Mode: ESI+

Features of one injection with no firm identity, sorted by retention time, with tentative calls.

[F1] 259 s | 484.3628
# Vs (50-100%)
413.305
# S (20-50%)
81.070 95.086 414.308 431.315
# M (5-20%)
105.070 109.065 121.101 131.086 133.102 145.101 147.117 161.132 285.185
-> C27H50NO6+; most likely C27H46O6 as [M+NH4]+. No structure assigned.
Structure candidates for C27H46O6 [M+NH4]+, most likely first: 0.08 28-Norbrassinolide, CC(C)CC(O)C(O)C(C)C1CCC2C3COC(=O)C4CC(O)C(O)CC4(C)C3CCC12C; 0.05 CC(CO)CC=CC(C)C1C(O)C(O)C2C1(C)CCC1C3(C)CCC(O)CC3C(O)CC12O; 0.87 other
Annotated peaks: 431.315 C27H43O4+; 413.305 C27H41O3+; 161.132 C12H17+; 147.117 C11H15+; 145.101 C11H13+; 133.102 C10H13+; 131.086 C10H11+; 121.101 C9H13+; 109.065 C7H9O+; 105.070 C8H9+; 95.086 C7H11+; 81.070 C6H9+

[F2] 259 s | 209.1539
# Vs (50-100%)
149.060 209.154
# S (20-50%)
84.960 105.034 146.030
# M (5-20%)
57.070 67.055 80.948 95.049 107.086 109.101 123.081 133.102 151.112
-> Tentative composition C13H21O2+.

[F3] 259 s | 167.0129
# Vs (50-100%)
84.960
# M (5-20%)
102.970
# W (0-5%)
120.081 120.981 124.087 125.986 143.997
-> Likely inorganic or metal-containing ion.
